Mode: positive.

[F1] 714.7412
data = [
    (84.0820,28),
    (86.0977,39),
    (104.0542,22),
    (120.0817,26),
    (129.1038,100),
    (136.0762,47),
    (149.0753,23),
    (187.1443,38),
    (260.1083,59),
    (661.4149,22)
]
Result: No annotation. Eluted at 237 s.

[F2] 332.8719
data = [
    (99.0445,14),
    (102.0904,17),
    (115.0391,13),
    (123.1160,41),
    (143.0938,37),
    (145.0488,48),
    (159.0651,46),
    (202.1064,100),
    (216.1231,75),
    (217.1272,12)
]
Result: Low-mass fragments fit 123.1160 C9H15+, 99.0445 C5H7O2+. Eluted at 206 s.

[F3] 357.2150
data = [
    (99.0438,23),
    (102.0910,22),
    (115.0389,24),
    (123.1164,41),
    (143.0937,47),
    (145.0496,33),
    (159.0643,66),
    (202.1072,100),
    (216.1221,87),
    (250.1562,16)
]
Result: Probably not a sample metabolite as such: magnesium adduct ion, MgC17H34N2O2Cl+. Eluted at 208 s.

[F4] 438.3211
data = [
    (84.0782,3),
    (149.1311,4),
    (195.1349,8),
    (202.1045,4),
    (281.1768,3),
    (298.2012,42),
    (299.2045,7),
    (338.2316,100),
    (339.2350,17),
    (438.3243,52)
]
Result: Candidate ion formulas, none certain: C25H44NO5+ (90% of fragment height). Eluted at 274 s.

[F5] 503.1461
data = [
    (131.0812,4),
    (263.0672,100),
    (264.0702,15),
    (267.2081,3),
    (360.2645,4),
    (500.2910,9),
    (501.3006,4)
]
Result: Best ion formula, uncertain: C30H24NaO6+. Eluted at 320 s.

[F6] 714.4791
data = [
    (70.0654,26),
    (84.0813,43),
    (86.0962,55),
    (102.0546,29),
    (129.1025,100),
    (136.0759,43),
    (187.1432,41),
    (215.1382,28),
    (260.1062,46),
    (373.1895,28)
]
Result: Low-mass fragments fit 129.1025 C6H13N2O+, 102.0546 C4H8NO2+, 86.0962 C5H12N+, 84.0813 C5H10N+, 70.0654 C4H8N+. Eluted at 237 s.

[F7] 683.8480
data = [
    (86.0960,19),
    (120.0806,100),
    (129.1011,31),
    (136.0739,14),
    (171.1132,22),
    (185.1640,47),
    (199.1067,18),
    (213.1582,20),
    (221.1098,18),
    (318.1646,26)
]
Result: Low-mass fragments fit 120.0806 C8H10N+, 86.0960 C5H12N+. Eluted at 243 s.

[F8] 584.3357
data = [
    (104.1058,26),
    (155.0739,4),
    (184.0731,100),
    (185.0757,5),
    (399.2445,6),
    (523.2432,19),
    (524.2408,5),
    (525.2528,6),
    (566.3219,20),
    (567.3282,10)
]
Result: Ion C30H51NO8P+, likely [M+H]+ of C30H50NO8P; structure open. Class: Glycerophospholipids. Eluted at 326 s.
Peak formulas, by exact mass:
566.3219 = C30H49NO7P+ (loss of H2O)
525.2528 = C27H42O8P+ (loss of C3H9N)
399.2445 = C18H40O7P+
104.1058 = C5H14NO+

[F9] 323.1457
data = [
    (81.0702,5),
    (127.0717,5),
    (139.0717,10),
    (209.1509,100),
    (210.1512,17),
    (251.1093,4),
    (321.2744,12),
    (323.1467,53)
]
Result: Best ion formula, uncertain: C15H24NaO6+. A better scan would help confirm this. Eluted at 326 s.
Peak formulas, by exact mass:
323.1467 = C15H24NaO6+ (precursor)
139.0717 = C6H12NaO2+
127.0717 = C5H12NaO2+
81.0702 = C6H9+

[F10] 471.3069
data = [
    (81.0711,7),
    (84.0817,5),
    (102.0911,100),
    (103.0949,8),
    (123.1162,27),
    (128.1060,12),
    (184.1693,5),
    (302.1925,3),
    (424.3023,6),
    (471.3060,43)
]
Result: Ion C24H43N2O7+, likely [M+H]+ of C24H42N2O7; structure open. Eluted at 280 s.
Peak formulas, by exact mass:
471.3060 = C24H43N2O7+ (precursor)
184.1693 = C11H22NO+
128.1060 = C7H14NO+
123.1162 = C9H15+
102.0911 = C5H12NO+
84.0817 = C5H10N+

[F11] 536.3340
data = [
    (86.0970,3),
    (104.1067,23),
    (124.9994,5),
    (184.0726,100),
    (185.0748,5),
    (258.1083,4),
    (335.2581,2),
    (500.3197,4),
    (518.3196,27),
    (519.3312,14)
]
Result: Ion C26H51NO8P+, likely [M+H]+ of C26H50NO8P; structure open. Class: Glycerophospholipids. Eluted at 311 s.
Peak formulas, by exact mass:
518.3196 = C26H49NO7P+ (loss of H2O)
124.9994 = C2H6O4P+
104.1067 = C5H14NO+

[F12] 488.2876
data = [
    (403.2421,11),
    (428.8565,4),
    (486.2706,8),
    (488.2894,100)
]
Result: Best ion formula, uncertain: C28H39N3NaO3+. A better scan would help confirm this. Eluted at 302 s.

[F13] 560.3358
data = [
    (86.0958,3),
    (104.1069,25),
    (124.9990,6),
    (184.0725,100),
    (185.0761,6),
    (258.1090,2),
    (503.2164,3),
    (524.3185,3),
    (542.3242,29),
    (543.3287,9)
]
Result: Probably LPC 20:4;O, C28H50NO8P, as [M+H]+. Eluted at 324 s.
Peak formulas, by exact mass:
542.3242 = C28H49NO7P+ (loss of H2O)
124.9990 = C2H6O4P+
104.1069 = C5H14NO+

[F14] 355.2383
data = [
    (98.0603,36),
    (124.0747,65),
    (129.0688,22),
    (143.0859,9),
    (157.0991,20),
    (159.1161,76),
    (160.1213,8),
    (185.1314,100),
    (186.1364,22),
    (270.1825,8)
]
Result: Best ion formula, uncertain: C22H31N2O2+. Eluted at 307 s.
Peak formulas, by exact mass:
270.1825 = C18H24NO+ (loss of C4H7NO)
185.1314 = C14H17+
159.1161 = C12H15+
157.0991 = C12H13+
143.0859 = C11H11+
129.0688 = C10H9+
124.0747 = C7H10NO+
98.0603 = C5H8NO+

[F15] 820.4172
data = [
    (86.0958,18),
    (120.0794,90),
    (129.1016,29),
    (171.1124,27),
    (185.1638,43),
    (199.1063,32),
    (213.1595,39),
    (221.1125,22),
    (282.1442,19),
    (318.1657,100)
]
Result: Low-mass fragments fit 86.0958 C5H12N+. Eluted at 243 s.

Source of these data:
Sample origin: Mus musculus
Mass spectrometer: impact
Study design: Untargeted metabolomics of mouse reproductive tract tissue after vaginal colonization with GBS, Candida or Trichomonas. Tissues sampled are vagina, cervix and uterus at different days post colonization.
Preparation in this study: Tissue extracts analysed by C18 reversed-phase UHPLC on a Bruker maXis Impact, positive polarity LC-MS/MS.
Material: uterus
Method: C18 RP-UHPLC positive maXis Impact
Keywords: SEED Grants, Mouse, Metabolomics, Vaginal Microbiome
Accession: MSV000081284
